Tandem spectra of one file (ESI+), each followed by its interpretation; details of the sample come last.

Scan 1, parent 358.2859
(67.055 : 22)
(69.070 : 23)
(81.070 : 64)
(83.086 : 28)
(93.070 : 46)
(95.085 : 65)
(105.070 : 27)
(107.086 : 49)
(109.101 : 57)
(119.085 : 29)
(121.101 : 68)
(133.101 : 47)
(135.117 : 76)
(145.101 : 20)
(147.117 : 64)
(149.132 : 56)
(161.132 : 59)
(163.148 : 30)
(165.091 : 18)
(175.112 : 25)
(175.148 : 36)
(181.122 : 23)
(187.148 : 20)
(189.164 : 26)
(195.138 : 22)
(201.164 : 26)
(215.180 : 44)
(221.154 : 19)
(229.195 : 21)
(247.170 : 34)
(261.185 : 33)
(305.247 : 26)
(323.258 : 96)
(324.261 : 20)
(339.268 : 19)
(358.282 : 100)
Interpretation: Low-mass fragments fit 163.148 C12H19+, 161.132 C12H17+, 149.132 C11H17+, 147.117 C11H15+, 145.101 C11H13+, 135.117 C10H15+, 133.101 C10H13+, 121.101 C9H13+, 119.085 C9H11+, 109.101 C8H13+, 107.086 C8H11+, 105.070 C8H9+, 95.085 C7H11+, 93.070 C7H9+, 83.086 C6H11+, 81.070 C6H9+, 69.070 C5H9+, 67.055 C5H7+. Retention time: 4.8 min.

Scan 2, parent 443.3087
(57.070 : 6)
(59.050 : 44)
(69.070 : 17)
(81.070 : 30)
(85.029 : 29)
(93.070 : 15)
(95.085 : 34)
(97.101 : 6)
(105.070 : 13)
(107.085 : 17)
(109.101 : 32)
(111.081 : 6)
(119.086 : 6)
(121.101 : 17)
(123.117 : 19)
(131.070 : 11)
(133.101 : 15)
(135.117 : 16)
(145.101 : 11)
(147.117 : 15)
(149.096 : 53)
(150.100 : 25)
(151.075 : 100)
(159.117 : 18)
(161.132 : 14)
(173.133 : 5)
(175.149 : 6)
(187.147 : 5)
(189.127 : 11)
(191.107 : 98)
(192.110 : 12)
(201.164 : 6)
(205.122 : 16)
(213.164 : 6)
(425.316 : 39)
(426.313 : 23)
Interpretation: Low-mass fragments fit 173.133 C13H17+, 161.132 C12H17+, 159.117 C12H15+, 149.096 C10H13O+, 147.117 C11H15+, 145.101 C11H13+, 135.117 C10H15+, 133.101 C10H13+, 123.117 C9H15+, 121.101 C9H13+, 119.086 C9H11+, 111.081 C7H11O+, 109.101 C8H13+, 107.085 C8H11+, 105.070 C8H9+, 97.101 C7H13+, 95.085 C7H11+, 93.070 C7H9+, 85.029 C4H5O2+, 81.070 C6H9+, 69.070 C5H9+, 59.050 C3H7O+, 57.070 C4H9+. Retention time: 4.8 min.

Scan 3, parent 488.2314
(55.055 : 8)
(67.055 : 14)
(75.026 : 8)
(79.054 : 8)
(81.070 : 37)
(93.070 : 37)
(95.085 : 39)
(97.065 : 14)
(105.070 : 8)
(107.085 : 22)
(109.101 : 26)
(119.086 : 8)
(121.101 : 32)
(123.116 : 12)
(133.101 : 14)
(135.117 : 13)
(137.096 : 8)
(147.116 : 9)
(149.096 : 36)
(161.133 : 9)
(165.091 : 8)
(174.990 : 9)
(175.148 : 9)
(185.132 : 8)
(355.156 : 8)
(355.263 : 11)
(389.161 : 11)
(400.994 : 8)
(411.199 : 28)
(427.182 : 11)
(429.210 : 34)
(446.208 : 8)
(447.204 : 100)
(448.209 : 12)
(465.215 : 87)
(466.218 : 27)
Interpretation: Low-mass fragments fit 161.133 C12H17+, 147.116 C11H15+, 137.096 C9H13O+, 135.117 C10H15+, 133.101 C10H13+, 123.116 C9H15+, 121.101 C9H13+, 119.086 C9H11+, 109.101 C8H13+, 107.085 C8H11+, 105.070 C8H9+, 95.085 C7H11+, 93.070 C7H9+, 81.070 C6H9+, 79.054 C6H7+, 67.055 C5H7+, 55.055 C4H7+. Retention time: 5.0 min.

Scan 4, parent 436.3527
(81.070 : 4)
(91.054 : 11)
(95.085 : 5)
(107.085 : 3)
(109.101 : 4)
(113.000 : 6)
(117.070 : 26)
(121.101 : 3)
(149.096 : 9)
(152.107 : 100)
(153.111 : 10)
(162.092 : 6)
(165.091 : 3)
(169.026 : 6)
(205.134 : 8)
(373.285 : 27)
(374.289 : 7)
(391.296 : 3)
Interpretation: Ion C25H46N3O3+, likely [M+NH4]+ of C25H42N2O3; structure open. Retention time: 5.1 min.
Assigned peaks: 81.070 C6H9+; 91.054 C7H7+; 95.085 C7H11+; 117.070 C9H9+; 149.096 C10H13O+; 152.107 C9H14NO+; 162.092 C10H12NO+; 205.134 C12H17N2O+; 373.285 C23H37N2O2+ loss of C2H9NO

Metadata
Organism or sample type: Mus musculus
MS platform: Q Exactive
Study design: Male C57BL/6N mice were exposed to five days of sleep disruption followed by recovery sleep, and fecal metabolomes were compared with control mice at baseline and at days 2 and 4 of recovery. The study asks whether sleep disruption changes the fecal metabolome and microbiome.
Material: feces
Strain: C57BL/6N
Method: C18 UHPLC, Q Exactive, positive mode
Project: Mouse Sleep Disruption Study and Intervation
